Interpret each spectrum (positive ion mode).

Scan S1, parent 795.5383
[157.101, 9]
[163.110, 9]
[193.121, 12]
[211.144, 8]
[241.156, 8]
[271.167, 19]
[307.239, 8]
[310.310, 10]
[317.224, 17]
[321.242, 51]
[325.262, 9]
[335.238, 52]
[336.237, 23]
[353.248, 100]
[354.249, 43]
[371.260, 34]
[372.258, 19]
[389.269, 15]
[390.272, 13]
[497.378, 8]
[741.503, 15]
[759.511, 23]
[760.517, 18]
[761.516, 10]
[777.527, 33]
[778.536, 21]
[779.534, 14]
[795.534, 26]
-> Mass differences fit H2O to 777.527. Low-mass fragments fit 157.101 C12H13+. Retention time: 7.4 min.

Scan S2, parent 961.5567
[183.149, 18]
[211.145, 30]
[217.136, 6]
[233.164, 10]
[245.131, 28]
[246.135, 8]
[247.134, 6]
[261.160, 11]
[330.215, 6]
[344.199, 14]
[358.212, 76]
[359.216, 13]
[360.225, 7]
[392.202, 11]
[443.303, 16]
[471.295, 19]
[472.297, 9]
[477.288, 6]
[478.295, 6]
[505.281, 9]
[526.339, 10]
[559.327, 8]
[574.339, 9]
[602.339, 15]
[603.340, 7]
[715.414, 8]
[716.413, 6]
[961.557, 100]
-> Ion C51H77N8O8S+, likely [M+H]+ of C51H76N8O8S; structure open. Retention time: 7.9 min.
Chance of each structure for C51H76N8O8S [M+H]+: CCC(C)C1N=C(O)C(Cc2ccccc2)N=C(O)C(CC(C)C)N=C(O)C2CCCN2C(=O)C(Cc2ccccc2)N=C(O)C(C(C)C)N=C(O)C(CC(C)C)N=C(O)C(CCSC)N=C1O: 11%; not listed: 89%
Peak assignments: 183.149 = C10H19N2O+; 233.164 = C14H21N2O+; 360.225 = C15H30N5O5+; 961.557 = precursor

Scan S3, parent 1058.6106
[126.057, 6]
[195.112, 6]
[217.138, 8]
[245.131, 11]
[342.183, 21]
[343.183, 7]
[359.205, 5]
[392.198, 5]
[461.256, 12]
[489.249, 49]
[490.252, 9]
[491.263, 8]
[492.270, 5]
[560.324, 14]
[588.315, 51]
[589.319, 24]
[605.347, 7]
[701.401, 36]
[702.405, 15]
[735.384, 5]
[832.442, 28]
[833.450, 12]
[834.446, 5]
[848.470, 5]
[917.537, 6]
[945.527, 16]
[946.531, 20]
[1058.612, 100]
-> Ion C56H84N9O9S+, likely [M+H]+ of C56H83N9O9S; structure open. Retention time: 7.6 min.
Chance of each structure for C56H83N9O9S [M+H]+: Cyclolinopeptide B, CCC(C)C1NC(=O)C(C(C)C)NC(=O)C(Cc2ccccc2)NC(=O)C(Cc2ccccc2)NC(=O)C2CCCN2C(=O)C2CCCN2C(=O)C(C(C)CC)NC(=O)C(CC(C)C)NC(=O)C(CCSC)NC1=O: 47%; CCC(C)C1NC(=O)C(CCSC)NC(=O)C(C(C)CC)NC(=O)C(C(C)C)NC(=O)C(Cc2ccccc2)NC(=O)C(Cc2ccccc2)NC(=O)C2CCCN2C(=O)C2CCCN2C(=O)C(C(C)CC)NC1=O: 13%; not listed: 40%
Peak assignments: 195.112 = C10H15N2O2+; 217.138 = C10H21N2OS+; 1058.612 = precursor

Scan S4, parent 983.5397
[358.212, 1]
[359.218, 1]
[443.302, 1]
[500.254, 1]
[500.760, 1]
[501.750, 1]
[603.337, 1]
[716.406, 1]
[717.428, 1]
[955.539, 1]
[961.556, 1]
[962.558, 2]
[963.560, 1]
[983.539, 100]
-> Best ion formula, uncertain: C51H76N8NaO8S+. Another ion of the same compound would help confirm this. Retention time: 8.0 min.

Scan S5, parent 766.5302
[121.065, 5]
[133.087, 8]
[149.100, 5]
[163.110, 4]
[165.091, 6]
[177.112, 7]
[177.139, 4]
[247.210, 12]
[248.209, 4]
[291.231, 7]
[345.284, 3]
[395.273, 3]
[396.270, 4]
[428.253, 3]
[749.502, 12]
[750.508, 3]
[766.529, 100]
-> Best ion formula, uncertain: C39H76NO13+. Retention time: 7.8 min.

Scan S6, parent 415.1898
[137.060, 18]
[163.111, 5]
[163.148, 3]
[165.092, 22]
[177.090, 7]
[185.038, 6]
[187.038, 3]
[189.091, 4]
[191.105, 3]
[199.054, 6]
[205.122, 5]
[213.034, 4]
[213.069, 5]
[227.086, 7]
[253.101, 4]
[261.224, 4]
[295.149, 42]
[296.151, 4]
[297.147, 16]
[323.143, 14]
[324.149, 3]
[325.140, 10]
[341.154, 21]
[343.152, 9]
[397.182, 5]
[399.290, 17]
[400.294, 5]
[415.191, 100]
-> Low-mass fragments fit 163.148 C12H19+. Ranked ion formulas (unconfirmed): C19H31N2O6S+, score 0.46. Retention time: 8.1 min.

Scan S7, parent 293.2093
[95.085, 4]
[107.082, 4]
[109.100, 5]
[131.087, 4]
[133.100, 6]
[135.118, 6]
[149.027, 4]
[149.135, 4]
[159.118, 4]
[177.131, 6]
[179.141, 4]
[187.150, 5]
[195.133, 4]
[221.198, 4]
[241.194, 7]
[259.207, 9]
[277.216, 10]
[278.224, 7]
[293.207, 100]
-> Ion formula C16H30NaO3+; adduct and structure open. Another ion of the same compound would help confirm this. Retention time: 7.3 min.

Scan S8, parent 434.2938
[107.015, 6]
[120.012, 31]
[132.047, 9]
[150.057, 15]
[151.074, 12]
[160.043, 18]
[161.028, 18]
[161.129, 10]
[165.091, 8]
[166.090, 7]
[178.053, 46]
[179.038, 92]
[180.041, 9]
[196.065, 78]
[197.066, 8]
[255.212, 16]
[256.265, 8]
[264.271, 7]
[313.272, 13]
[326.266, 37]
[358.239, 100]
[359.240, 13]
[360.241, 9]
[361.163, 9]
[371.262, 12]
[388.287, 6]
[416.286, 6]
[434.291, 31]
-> [M+H]+ of C22H43NO5S; a weak lead is CCCCCCCCCCCCCCCC(=O)NC(CSCC(O)CO)C(=O)O or something close to it. Retention time: 7.8 min.
Chance of each structure for C22H43NO5S [M+H]+: CCCCCCCCCCCCCCCC(=O)NC(CSCC(O)CO)C(=O)O: 61%; CCCCCCCCCCCCCCCC(=O)NC(CSC(CO)CO)C(=O)O: 4%; not listed: 35%
Peak assignments: 120.012 = C3H6NO2S+; 132.047 = C5H10NOS+; 160.043 = C6H10NO2S+; 165.091 = C10H13O2+; 166.090 = C6H16NO2S+; 178.053 = C6H12NO3S+; 179.038 = C6H11O4S+; 196.065 = C6H14NO4S+; 255.212 = C19H27+; 256.265 = C16H34NO+; 313.272 = C19H37O3+; 358.239 = C19H36NO3S+ (loss of C3H8O2); 371.262 = C21H39O3S+ (loss of CH5NO2); 388.287 = C21H42NO3S+ (loss of CH2O2); 416.286 = C22H42NO4S+ (loss of H2O); 434.291 = precursor

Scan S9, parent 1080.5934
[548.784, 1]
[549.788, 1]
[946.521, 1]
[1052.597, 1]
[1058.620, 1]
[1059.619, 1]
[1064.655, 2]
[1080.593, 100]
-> Best ion formula, uncertain: C56H83N9NaO9S+. Another ion of the same compound would help confirm this. Retention time: 7.6 min.

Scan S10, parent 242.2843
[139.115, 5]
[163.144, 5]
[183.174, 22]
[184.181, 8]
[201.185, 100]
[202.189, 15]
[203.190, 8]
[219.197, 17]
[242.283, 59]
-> Best ion formula, uncertain: C16H36N+. This scan alone may not settle the call. Much of the strong signal is not assigned to this ion. Retention time: 7.7 min.

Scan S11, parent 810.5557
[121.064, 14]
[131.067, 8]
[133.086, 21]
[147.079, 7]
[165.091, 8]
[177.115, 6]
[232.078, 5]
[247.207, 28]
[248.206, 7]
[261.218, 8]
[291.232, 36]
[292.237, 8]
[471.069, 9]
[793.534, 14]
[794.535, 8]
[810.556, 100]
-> [M+NH4]+ of C41H76O14; best candidate, uncertain: CCCCCCCCCc1ccc(OCCOCCOCCOCCOCCOCCOCCOCCOCCOCCOCCOCCOCCO)cc1. Retention time: 7.7 min.
Peak assignments: 121.064 = C8H9O+; 133.086 = C6H13O3+; 165.091 = C10H13O2+; 177.115 = C11H15NO+•; 247.207 = C17H27O+; 291.232 = C19H31O2+; 793.534 = C41H77O14+ (loss of NH3); 810.556 = precursor

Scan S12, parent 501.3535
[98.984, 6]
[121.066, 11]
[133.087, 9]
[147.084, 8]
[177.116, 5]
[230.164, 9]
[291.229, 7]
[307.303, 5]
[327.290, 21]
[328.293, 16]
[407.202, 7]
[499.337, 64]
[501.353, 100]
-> Low-mass fragments fit 133.087 C6H13O3+, 121.066 C8H9O+. Retention time: 7.6 min.

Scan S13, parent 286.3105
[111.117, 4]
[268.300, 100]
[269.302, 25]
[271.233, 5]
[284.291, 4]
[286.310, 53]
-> [M+H]+ of C18H39NO; a weak lead is 1-aminooctadecan-4-ol, CCCCCCCCCCCCCCC(O)CCCN or something close to it. Retention time: 7.1 min.
Peak assignments: 111.117 = C8H15+; 268.300 = C18H38N+ (loss of H2O); 286.310 = precursor

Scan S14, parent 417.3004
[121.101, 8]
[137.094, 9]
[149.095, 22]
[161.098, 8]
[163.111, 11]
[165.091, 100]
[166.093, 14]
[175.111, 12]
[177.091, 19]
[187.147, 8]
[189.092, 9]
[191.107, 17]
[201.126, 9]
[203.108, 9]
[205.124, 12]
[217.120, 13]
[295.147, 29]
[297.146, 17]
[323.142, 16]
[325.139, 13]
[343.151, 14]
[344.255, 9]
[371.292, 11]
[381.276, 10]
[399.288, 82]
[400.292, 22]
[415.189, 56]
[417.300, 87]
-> Best ion formula, uncertain: C26H41O4+. Retention time: 8.2 min.
Peak assignments: 121.101 = C9H13+; 149.095 = C10H13O+; 163.111 = C11H15O+; 165.091 = C10H13O2+; 177.091 = C11H13O2+; 187.147 = C14H19+; 189.092 = C12H13O2+; 191.107 = C12H15O2+; 203.108 = C13H15O2+; 399.288 = C26H39O3+ (loss of H2O); 417.300 = precursor

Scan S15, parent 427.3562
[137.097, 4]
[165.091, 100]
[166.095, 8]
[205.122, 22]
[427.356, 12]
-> Ion C29H47O2+, likely [M+H]+ of C29H46O2; structure open. Retention time: 8.0 min.
Chance of each structure for C29H46O2 [M+H]+: CC(C)=CCCC(C)=CCCC(C)CCCC1(C)CCc2c(C)c(O)c(C)c(C)c2O1: 30%; CC(C)=CCCC(C)=CCCC(C)=CCCC(C)CCc1c(C)c(O)c(C)c(C)c1O: 8%; not listed: 62%
Peak assignments: 137.097 = C9H13O+; 165.091 = C10H13O2+; 205.122 = C13H17O2+; 427.356 = precursor

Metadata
Organism or sample type: Homo sapiens
MS platform: maXis
Study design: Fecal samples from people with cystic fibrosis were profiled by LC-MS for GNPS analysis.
Material: feces
Clinical group: cystic fibrosis
Data set: CF Fecal study
Tags: cystic fibrosis, fecal
